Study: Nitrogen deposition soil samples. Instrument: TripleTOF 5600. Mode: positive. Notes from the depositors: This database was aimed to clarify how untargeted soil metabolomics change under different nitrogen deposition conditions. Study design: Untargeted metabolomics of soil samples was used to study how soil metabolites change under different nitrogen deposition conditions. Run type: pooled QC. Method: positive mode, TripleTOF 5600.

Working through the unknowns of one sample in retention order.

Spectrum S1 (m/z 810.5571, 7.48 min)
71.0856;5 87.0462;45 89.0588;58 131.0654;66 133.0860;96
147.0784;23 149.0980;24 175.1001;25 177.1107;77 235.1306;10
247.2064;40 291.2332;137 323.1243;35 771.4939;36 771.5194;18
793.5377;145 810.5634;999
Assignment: Tentative composition C41H80NO14+. A better scan would help confirm this.

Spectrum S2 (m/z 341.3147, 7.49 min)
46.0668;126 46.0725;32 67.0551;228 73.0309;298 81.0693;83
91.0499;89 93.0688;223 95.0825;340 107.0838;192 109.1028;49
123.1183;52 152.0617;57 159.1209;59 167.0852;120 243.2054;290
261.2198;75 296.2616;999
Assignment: Tentative composition C20H41N2O2+. A better scan would help confirm this.

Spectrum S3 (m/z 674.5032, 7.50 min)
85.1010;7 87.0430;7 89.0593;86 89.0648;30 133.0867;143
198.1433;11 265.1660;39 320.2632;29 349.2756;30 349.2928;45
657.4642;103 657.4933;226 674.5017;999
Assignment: Tentative composition C33H72NO12+. This spectrum alone may not be enough to confirm it.

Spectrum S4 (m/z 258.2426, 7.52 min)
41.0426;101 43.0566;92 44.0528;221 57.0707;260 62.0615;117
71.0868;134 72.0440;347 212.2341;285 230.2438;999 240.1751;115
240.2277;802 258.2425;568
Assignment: Composition C15H32NO2+; not identified further. A better scan would help confirm this.

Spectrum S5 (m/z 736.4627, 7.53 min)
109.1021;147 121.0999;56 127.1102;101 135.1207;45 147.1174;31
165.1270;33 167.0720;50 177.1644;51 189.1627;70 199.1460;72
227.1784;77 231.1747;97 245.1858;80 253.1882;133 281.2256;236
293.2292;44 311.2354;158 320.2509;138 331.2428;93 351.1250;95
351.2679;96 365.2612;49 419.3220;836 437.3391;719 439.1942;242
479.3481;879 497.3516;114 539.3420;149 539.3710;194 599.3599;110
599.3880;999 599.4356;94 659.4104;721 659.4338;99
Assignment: Tentative composition C40H66NO11+. A better scan would help confirm this. Estimated probability 0.69.
Peak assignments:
109.1021 = C8H13+
177.1644 = C13H21+
189.1627 = C14H21+
227.1784 = C17H23+
231.1747 = C16H23O+
281.2256 = C21H29+
311.2354 = C22H31O+
320.2509 = C24H32+•
331.2428 = C25H31+
351.2679 = C25H35O+
437.3391 = C30H45O2+
439.1942 = C22H31O9+
497.3516 = C31H47NO4+•
539.3420 = C26H51O11+ (C14H15N lost)
539.3710 = C34H51O5+ (C6H15NO6 lost)
659.4338 = C35H63O11+ (C5H3N lost)

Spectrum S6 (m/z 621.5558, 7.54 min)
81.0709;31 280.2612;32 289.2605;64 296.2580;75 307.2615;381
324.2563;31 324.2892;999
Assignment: Tentative composition C38H73N2O4+. Estimated probability 0.61.
Peak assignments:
296.2580 = C18H34NO2+
324.2892 = C20H38NO2+

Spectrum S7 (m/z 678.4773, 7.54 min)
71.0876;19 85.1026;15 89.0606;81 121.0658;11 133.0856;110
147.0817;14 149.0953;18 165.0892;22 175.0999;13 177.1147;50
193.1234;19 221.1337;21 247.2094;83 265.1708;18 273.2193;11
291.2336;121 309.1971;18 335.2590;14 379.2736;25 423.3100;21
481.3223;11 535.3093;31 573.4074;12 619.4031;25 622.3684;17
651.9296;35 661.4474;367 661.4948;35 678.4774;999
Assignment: Composition C35H68NO11+; not identified further. A better scan would help confirm this.

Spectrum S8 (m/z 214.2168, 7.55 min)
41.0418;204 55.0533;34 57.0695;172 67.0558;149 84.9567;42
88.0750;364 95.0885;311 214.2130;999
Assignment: Fragments with one fitting formula: 88.0750 C4H10NO+, 57.0695 C4H9+, 55.0533 C4H7+. Formula: undetermined. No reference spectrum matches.
